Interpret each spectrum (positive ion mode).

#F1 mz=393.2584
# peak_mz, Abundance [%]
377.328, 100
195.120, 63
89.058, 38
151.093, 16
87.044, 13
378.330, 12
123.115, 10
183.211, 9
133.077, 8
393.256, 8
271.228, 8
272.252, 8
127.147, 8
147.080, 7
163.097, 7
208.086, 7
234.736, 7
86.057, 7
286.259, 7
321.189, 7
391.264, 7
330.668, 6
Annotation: Small ions: 127.147 C9H19+, 89.058 C4H9O2+. Elutes at 422 s.

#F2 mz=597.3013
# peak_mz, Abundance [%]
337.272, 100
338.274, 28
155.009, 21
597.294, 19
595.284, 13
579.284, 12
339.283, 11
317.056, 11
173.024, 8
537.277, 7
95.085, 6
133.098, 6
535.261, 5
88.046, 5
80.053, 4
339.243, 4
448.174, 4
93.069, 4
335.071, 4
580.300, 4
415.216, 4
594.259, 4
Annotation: Tentatively the lipid LPI 18:2 (C27H49O12P, [M+H]+). Elutes at 322 s.
Peaks: m/z 597.294 C27H50O12P+ precursor; m/z 537.277 C25H46O10P+ (loss of C2H4O2); m/z 535.261 C25H44O10P+ (loss of C2H6O2); m/z 337.272 C21H37O3+; m/z 335.071 C9H20O11P+; m/z 155.009 C3H8O5P+; m/z 95.085 C7H11+; m/z 93.069 C7H9+

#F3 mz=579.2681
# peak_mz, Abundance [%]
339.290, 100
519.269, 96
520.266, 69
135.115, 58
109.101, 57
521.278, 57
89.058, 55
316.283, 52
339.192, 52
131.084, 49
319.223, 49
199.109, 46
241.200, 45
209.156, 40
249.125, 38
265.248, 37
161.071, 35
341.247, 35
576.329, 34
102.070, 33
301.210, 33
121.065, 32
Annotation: Small ions: 131.084 C10H11+, 121.065 C8H9O+, 109.101 C8H13+. Elutes at 326 s.

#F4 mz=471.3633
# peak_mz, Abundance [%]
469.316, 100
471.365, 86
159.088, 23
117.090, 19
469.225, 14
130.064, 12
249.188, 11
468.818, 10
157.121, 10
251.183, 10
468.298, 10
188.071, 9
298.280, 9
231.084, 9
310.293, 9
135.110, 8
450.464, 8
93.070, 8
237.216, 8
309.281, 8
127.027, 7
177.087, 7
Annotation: Small ions: 130.064 C9H8N+, 117.090 C6H13O2+, 93.070 C7H9+. Elutes at 450 s.

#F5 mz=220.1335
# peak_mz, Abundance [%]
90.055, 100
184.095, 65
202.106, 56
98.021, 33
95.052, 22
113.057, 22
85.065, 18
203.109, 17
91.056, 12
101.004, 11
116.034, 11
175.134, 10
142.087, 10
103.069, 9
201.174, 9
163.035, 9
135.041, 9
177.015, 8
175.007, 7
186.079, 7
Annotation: Ion formula probably C13H18NO2+. This spectrum alone may not be enough to confirm it. Elutes at 77 s.

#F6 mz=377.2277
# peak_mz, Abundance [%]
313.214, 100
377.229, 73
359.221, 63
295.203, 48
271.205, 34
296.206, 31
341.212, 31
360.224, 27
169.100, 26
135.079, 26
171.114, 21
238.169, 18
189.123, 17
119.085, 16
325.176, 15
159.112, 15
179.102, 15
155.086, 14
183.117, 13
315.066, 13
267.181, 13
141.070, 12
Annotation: Ion formula probably C20H34NaO5+. A better scan would help confirm this. Elutes at 244 s.

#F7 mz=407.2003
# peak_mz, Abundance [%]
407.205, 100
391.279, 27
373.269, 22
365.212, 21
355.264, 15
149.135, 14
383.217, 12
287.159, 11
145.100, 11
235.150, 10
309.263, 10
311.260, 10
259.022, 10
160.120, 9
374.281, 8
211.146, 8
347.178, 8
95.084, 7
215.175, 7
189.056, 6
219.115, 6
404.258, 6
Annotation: Precursor loses C2H4O2 to 347.178. Small ions: 145.100 C11H13+, 95.084 C7H11+. Elutes at 306 s.

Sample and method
Species: Homo sapiens
Mass spectrometer: maXis
Study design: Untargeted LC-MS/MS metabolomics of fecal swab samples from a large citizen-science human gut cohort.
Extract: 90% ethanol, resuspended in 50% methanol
Material: feces
Clinical group: unhealthy (not otherwise specified)
Project: AmericanGut3K dataset
